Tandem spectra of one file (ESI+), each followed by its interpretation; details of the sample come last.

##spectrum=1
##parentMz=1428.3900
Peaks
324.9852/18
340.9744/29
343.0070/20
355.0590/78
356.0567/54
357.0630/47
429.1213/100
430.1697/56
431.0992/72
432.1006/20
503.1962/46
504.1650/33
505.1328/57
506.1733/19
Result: Reads as siloxane background ion. This scan alone may not settle the call. Estimated probability 0.93. tR 1605 s.

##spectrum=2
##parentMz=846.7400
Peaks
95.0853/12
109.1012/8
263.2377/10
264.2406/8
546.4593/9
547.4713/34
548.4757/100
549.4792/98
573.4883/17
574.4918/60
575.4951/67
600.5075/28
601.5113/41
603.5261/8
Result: Small ions: 109.1012 C8H13+, 95.0853 C7H11+. tR 1607 s.

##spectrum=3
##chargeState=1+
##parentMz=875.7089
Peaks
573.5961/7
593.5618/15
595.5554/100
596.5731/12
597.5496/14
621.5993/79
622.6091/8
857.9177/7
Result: Composition C55H96NaO6+; not identified further. This scan alone may not settle the call. tR 1611 s.

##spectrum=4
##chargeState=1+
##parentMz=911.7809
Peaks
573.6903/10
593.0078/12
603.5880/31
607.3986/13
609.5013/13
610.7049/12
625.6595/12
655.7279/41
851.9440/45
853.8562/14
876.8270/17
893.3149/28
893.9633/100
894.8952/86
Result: Best ion formula, uncertain: C57H103N2O6+. Another ion of the same compound would help confirm this. tR 1614 s.

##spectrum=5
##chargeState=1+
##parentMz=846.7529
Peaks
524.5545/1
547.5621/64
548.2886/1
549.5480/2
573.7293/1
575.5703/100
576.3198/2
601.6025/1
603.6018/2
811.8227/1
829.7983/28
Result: Best ion formula, uncertain: C53H100NO6+. This scan alone may not settle the call. Some main peaks are unassigned, so the spectrum may be mixed. tR 1631 s.

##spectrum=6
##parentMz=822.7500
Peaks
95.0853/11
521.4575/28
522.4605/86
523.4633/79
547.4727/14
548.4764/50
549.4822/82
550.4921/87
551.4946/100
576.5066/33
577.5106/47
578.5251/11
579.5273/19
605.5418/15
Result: Best ion formula, uncertain: C51H100NO6+. This scan alone may not settle the call. tR 1632 s.

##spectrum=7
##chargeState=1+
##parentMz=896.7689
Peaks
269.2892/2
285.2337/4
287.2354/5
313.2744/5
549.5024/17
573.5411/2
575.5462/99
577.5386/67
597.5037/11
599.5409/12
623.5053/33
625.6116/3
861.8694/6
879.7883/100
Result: Best ion formula, uncertain: C57H102NO6+. tR 1637 s.

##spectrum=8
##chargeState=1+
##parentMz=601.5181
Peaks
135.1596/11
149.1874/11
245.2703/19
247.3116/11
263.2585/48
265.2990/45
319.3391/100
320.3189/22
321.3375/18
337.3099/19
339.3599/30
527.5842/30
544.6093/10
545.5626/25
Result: Best ion formula, uncertain: C39H69O4+. This scan alone may not settle the call. tR 1640 s.

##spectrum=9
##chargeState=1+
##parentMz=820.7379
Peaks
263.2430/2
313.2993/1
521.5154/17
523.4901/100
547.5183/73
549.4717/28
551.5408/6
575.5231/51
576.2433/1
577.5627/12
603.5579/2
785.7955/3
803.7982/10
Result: Composition C51H98NO6+; not identified further. This scan alone may not settle the call. tR 1642 s.

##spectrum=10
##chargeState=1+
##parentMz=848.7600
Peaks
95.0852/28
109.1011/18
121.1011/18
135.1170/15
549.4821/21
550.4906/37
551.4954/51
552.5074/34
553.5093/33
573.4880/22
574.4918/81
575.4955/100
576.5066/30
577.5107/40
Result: Composition C53H100NO6+; not identified further. The selected precursor is its M+2 isotope peak. tR 1645 s.

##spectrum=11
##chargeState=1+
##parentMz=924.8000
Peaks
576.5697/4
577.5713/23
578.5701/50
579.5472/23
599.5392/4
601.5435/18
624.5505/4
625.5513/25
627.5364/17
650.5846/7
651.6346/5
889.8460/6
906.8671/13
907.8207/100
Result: Best ion formula, uncertain: C59H106NO6+. tR 1647 s.

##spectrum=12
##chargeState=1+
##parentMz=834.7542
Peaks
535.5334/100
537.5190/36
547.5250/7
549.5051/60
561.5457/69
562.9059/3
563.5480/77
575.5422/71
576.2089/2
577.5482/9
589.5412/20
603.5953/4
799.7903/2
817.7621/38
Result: Best ion formula, uncertain: C52H100NO6+. Estimated probability 0.76. tR 1649 s.
Assigned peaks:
- 589.5412 C35H73O6+
- 575.5422 C38H71O3+

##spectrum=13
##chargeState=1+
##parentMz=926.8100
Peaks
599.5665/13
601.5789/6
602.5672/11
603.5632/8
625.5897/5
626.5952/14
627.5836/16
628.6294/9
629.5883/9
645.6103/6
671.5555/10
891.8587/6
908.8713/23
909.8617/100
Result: Best ion formula, uncertain: C59H106NO6+. The selected precursor is its M+2 isotope peak. tR 1649 s.

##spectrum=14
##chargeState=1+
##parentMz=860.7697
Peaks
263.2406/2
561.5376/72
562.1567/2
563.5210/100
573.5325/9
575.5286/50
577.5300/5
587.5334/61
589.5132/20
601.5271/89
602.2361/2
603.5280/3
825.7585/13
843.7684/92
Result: Composition C54H102NO6+; not identified further. tR 1652 s.

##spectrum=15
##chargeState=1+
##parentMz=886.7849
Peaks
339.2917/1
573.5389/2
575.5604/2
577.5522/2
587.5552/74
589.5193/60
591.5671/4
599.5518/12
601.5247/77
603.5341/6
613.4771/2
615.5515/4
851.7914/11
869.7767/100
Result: Composition C56H104NO6+; not identified further. tR 1653 s.

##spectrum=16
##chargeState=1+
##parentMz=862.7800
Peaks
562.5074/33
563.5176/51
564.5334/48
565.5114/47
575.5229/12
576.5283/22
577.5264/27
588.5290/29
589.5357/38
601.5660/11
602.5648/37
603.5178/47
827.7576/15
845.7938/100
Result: Best ion formula, uncertain: C54H102NO6+. The selected precursor is its M+2 isotope peak. tR 1654 s.

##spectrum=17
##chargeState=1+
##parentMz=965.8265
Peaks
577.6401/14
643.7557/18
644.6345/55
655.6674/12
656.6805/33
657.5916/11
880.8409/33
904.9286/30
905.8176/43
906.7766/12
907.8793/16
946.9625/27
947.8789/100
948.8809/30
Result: Best ion formula, uncertain: C61H109N2O6+. Another ion of the same compound would help confirm this. tR 1658 s.

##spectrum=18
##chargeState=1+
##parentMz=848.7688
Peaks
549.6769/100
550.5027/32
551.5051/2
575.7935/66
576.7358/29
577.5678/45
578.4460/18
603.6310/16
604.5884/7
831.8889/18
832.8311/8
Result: Best ion formula, uncertain: C53H102NO6+. This scan alone may not settle the call. tR 1660 s.

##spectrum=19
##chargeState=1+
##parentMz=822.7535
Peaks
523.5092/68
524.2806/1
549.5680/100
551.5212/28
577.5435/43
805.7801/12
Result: Best ion formula, uncertain: C51H100NO6+. tR 1662 s.

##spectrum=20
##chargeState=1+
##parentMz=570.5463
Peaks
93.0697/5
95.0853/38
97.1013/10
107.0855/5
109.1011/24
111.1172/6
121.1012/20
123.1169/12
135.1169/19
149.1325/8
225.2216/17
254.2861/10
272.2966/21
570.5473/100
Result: Small ions: 149.1325 C11H17+, 135.1169 C10H15+, 123.1169 C9H15+, 121.1012 C9H13+, 111.1172 C8H15+, 109.1011 C8H13+, 107.0855 C8H11+, 97.1013 C7H13+, 95.0853 C7H11+, 93.0697 C7H9+. tR 1662 s.

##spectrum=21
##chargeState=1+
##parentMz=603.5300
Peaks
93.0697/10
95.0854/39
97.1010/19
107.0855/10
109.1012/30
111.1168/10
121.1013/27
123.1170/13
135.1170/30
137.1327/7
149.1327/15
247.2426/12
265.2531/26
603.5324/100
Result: Ranked ion formulas (unconfirmed): C34H71N2O6+ (91% of fragment height). If C34H71N2O6+: fragments: 265.2531 C18H33O+, 247.2426 C18H31+, 149.1327 C11H17+, 137.1327 C10H17+, 135.1170 C10H15+, 123.1170 C9H15+, 121.1013 C9H13+, 111.1168 C8H15+, 109.1012 C8H13+, 107.0855 C8H11+, 97.1010 C7H13+, 95.0854 C7H11+, 93.0697 C7H9+. tR 1667 s.

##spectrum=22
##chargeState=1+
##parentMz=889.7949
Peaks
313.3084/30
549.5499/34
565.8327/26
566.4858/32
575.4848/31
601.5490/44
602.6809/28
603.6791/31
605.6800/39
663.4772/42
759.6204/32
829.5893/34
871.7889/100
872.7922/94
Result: Best ion formula, uncertain: C55H105N2O6+. Another ion of the same compound would help confirm this. tR 1668 s.

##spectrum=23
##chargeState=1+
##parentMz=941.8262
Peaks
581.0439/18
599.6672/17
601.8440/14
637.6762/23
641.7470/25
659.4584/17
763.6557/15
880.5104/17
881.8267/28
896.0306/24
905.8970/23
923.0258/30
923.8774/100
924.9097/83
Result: Best ion formula, uncertain: C59H109N2O6+. Another ion of the same compound would help confirm this. tR 1668 s.

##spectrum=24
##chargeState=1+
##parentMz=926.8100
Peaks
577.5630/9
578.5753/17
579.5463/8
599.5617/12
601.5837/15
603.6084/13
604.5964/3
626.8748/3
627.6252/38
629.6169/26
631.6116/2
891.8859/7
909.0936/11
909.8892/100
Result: Composition C59H106NO6+; not identified further. The selected precursor is its M+2 isotope peak. tR 1670 s.

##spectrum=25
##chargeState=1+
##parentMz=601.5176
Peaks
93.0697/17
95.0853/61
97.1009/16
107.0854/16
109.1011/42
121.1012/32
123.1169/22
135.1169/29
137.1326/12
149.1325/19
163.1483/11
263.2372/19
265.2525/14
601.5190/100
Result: Ion C39H69O4+, likely [M+H-H2O]+ of C39H70O5; structure open. Estimated probability 0.85. tR 1675 s.
Assigned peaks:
- 601.5190 precursor
- 265.2525 C18H33O+
- 263.2372 C18H31O+
- 163.1483 C12H19+
- 149.1325 C11H17+
- 137.1326 C10H17+
- 135.1169 C10H15+
- 123.1169 C9H15+
- 121.1012 C9H13+
- 109.1011 C8H13+
- 107.0854 C8H11+
- 97.1009 C7H13+
- 95.0853 C7H11+
- 93.0697 C7H9+

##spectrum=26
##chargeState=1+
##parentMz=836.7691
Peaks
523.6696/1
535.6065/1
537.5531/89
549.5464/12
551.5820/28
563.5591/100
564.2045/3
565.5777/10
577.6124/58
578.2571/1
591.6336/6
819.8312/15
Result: Best ion formula, uncertain: C52H102NO6+. This scan alone may not settle the call. tR 1680 s.

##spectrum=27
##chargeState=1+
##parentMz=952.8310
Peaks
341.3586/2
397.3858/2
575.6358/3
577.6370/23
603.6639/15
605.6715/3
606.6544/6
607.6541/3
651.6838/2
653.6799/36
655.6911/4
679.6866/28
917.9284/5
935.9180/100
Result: Composition C61H110NO6+; not identified further. This scan alone may not settle the call. tR 1680 s.

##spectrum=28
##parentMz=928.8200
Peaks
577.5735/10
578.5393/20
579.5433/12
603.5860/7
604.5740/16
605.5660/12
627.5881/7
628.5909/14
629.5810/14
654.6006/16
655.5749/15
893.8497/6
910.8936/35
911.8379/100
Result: Best ion formula, uncertain: C59H108NO6+. The selected precursor is its M+2 isotope peak. tR 1682 s.

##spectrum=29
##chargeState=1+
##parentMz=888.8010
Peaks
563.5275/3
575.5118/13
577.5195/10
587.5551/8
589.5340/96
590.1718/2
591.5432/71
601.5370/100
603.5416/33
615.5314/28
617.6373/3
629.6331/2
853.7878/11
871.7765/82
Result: Best ion formula, uncertain: C56H106NO6+. This scan alone may not settle the call. tR 1686 s.

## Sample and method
Organism or sample type: Homo sapiens
Instrument: LTQ Velos ETD
Method: LC-MS/MS lipidomics positive mode
Material: blood plasma
Clinical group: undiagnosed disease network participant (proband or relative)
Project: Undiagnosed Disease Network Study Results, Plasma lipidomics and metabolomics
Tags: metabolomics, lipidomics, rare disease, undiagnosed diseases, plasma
